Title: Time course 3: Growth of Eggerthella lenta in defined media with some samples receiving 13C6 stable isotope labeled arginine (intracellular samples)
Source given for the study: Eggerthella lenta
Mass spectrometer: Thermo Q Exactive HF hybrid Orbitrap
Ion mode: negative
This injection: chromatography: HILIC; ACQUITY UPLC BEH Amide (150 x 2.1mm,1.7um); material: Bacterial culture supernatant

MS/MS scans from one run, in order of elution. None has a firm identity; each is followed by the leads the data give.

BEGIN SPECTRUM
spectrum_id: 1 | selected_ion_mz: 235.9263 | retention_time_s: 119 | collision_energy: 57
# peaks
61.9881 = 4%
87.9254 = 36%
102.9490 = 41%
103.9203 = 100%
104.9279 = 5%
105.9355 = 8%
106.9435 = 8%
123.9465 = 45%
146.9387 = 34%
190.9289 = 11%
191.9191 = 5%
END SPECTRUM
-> Likely inorganic or metal-containing ion. Confidence 0.80.

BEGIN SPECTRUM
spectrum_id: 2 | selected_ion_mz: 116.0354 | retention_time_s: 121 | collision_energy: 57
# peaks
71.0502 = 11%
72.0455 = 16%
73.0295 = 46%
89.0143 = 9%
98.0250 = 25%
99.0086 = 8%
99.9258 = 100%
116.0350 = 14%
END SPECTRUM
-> Ion formula C4H6NO3-; adduct and structure open. The spectrum may be mixed.

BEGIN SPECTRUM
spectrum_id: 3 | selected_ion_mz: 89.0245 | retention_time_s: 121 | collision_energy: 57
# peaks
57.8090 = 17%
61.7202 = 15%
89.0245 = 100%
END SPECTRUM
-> Ion formula C3H5O3-; adduct and structure open. This scan alone may not settle the call.

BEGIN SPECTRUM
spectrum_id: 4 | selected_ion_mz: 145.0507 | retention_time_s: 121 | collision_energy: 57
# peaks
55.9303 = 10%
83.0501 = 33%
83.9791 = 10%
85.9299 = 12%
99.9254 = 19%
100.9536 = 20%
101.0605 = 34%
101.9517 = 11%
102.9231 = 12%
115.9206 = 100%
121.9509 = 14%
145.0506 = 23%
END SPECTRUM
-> Ion formula C6H9O4-; adduct and structure open. Some main peaks are unassigned, so the spectrum may be mixed. The spectrum may be mixed.

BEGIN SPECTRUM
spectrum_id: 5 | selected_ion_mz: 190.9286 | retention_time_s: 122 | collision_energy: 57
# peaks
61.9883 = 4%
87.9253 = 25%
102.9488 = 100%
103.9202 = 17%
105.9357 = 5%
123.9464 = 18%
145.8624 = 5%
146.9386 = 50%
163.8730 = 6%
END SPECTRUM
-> Likely inorganic or metal-containing ion. Confidence 0.80.

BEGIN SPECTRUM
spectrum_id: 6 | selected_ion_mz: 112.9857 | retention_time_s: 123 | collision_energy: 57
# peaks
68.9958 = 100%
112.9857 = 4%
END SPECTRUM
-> [M-H]- of C2HF3O2; best candidate, uncertain: Trifluoroacetic acid, O=C(O)C(F)(F)F. Likely class: Carboxylic acids and derivatives. This scan alone may not settle the call. Confidence 0.59.
Annotated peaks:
68.9958: CF3- loss of CO2
112.9857: precursor
Candidates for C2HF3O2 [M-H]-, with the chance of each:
0.59 Trifluoroacetic acid, O=C(O)C(F)(F)F
0.05 2,2-difluoro-2-hydroxyacetyl fluoride, O=C(F)C(O)(F)F
0.03 3,3,4-trifluorodioxetane, FC1OOC1(F)F
0.33 not listed

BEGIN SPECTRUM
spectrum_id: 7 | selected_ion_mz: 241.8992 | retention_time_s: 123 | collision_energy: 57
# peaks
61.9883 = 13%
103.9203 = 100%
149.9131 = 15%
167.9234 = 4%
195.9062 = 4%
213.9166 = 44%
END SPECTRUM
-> Likely inorganic or metal-containing ion. Confidence 0.80.

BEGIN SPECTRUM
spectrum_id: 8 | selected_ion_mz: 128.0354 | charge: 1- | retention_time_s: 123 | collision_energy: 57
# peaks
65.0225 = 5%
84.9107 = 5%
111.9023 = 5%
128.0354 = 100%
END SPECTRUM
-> Tentative composition C5H6NO3-.

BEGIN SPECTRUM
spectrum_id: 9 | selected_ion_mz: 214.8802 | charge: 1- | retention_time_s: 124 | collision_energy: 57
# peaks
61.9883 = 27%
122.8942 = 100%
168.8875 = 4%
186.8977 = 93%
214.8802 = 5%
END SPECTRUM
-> Likely inorganic or metal-containing ion. Confidence 0.80.

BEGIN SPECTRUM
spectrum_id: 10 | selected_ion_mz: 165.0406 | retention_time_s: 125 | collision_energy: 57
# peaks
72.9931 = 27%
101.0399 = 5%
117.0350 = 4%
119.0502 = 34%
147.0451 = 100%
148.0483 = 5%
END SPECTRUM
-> Tentative composition C5H9O6-. The call may need more than this one scan. Some main peaks are unassigned, so the spectrum may be mixed. The spectrum may be mixed.

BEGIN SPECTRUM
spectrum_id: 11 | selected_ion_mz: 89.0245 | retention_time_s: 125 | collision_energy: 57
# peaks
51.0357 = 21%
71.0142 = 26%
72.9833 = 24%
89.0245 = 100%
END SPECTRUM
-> Ion C3H5O3-, likely [M-H]- of C3H6O3; structure open.

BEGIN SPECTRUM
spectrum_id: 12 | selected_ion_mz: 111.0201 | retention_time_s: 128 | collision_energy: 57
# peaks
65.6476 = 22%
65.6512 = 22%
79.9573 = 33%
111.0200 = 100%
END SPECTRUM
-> Ion formula C4H3N2O2-; adduct and structure open. This scan alone may not settle the call.

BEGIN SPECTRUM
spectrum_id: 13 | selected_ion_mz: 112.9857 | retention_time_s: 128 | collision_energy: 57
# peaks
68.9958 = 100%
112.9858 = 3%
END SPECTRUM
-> [M-H]- of C2HF3O2; best candidate, uncertain: Trifluoroacetic acid, O=C(O)C(F)(F)F. This scan alone may not settle the call. Confidence 0.55.
Annotated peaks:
68.9958: CF3- loss of CO2
112.9858: precursor
Candidates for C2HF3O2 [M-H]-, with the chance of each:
0.55 Trifluoroacetic acid, O=C(O)C(F)(F)F
0.06 2,2-difluoro-2-hydroxyacetyl fluoride, O=C(F)C(O)(F)F
0.03 difluoromethyl carbonofluoridate, O=C(F)OC(F)F
0.36 not listed

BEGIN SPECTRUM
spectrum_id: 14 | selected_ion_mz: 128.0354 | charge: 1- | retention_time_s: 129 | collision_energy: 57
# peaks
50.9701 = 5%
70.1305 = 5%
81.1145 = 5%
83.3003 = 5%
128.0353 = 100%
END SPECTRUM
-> Ion formula C5H6NO3-; adduct and structure open. This scan alone may not settle the call.

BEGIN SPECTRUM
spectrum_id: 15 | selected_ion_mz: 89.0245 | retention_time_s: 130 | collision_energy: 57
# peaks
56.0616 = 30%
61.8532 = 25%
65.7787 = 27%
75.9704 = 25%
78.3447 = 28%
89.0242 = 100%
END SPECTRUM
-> Ion formula C3H5O3-; adduct and structure open. This scan alone may not settle the call. Some main peaks are unassigned, so the spectrum may be mixed.

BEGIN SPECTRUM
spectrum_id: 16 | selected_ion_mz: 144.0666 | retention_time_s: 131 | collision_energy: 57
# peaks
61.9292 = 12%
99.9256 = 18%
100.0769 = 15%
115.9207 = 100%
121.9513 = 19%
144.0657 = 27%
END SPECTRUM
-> Ion formula C6H10NO3-; adduct and structure open. This scan alone may not settle the call.

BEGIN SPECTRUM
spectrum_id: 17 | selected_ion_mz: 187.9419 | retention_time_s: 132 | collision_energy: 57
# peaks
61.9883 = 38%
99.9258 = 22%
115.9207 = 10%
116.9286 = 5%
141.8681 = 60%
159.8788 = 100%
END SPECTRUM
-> Likely inorganic or metal-containing ion. Confidence 0.80. The spectrum may be mixed.

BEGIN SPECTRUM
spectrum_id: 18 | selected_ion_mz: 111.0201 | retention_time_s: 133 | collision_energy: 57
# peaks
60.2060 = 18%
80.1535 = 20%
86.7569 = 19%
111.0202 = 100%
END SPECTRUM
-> Ion formula C4H3N2O2-; adduct and structure open. This scan alone may not settle the call.

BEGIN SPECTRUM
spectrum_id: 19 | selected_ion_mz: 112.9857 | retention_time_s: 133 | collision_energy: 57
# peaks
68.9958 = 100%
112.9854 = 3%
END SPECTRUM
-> [M-H]- of C2HF3O2; best candidate, uncertain: Trifluoroacetic acid, O=C(O)C(F)(F)F. Likely class: Carboxylic acids and derivatives. This scan alone may not settle the call. Confidence 0.70.
Annotated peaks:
68.9958: CF3- loss of CO2
112.9854: precursor
Candidates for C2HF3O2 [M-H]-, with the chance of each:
0.70 Trifluoroacetic acid, O=C(O)C(F)(F)F
0.30 not listed
